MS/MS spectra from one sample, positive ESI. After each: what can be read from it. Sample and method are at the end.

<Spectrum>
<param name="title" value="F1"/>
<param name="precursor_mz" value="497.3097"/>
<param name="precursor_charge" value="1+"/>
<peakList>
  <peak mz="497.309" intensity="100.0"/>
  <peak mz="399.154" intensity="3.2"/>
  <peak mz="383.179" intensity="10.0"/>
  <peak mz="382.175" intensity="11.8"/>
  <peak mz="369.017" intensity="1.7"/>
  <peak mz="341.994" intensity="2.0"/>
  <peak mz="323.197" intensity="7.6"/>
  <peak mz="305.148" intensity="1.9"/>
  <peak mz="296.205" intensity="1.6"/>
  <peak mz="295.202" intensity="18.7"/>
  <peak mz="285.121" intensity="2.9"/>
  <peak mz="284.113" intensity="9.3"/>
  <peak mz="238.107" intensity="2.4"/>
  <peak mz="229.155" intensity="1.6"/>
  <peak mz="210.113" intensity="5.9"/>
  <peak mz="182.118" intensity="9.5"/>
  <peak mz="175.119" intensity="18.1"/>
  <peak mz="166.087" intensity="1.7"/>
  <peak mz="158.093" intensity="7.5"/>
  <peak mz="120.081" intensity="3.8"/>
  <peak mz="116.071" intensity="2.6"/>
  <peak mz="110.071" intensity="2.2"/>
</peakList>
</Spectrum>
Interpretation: By mass alone: 166.087 C9H12NO2+, 158.093 C6H12N3O2+, 116.071 C5H10NO2+, 110.071 C5H8N3+. Observed at 229 s.

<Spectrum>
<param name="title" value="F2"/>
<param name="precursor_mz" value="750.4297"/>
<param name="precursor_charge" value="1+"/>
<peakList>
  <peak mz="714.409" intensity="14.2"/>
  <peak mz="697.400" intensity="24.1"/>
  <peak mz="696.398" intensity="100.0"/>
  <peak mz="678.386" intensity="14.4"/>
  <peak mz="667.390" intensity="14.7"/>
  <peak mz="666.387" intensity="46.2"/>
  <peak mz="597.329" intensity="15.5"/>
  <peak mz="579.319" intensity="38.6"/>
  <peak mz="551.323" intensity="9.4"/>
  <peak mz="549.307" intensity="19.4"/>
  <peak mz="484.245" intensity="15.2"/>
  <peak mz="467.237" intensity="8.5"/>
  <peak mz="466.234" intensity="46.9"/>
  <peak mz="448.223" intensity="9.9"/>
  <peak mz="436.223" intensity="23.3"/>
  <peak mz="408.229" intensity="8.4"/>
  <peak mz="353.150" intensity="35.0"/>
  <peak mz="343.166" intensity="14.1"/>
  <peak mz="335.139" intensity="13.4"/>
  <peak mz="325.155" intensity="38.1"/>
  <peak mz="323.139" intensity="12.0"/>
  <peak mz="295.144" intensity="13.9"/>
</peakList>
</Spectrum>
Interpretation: Losses from the precursor: 2 H2O to 714.409, 3 H2O to 696.398. Observed at 229 s.

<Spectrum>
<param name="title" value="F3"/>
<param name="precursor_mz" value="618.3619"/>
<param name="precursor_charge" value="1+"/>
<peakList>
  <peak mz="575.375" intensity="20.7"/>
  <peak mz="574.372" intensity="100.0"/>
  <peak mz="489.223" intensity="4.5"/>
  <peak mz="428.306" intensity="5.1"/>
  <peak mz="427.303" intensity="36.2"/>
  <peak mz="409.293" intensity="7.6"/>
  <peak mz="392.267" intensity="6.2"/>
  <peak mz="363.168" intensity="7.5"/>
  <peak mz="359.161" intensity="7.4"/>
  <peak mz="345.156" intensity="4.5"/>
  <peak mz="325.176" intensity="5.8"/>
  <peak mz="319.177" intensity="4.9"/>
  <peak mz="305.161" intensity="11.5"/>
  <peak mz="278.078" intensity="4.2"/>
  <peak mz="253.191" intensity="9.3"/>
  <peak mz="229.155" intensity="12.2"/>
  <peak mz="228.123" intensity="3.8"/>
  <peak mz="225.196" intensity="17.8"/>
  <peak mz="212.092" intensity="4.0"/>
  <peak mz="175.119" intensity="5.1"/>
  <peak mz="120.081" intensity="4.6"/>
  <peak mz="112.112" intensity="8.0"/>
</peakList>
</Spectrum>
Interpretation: Ion formula probably C30H48N7O7+. (p = 0.70). Observed at 229 s.
Annotated peaks: 574.372 C29H48N7O5+ loss of CO2; 427.303 C20H39N6O4+; 392.267 C20H34N5O3+; 363.168 C17H23N4O5+; 359.161 C19H23N2O5+; 345.156 C17H21N4O4+; 325.176 C16H25N2O5+; 319.177 C16H23N4O3+; 305.161 C15H21N4O3+; 253.191 C14H25N2O2+; 229.155 C11H21N2O3+; 225.196 C13H25N2O+; 175.119 C6H15N4O2+; 112.112 C7H14N+

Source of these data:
Species: Filimonas sp. YR581
MS platform: Q Exactive
Preparation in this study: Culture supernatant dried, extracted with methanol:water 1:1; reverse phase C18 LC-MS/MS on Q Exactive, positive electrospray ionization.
Material: culture supernatant
Extract: methanol-water (1:1)
Medium: R2A
Method: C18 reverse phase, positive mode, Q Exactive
Strain: Filimonas sp. YR581
Study: Populus trees 153 microbial isolates
Tags: Populus tree, Plant-microbiome
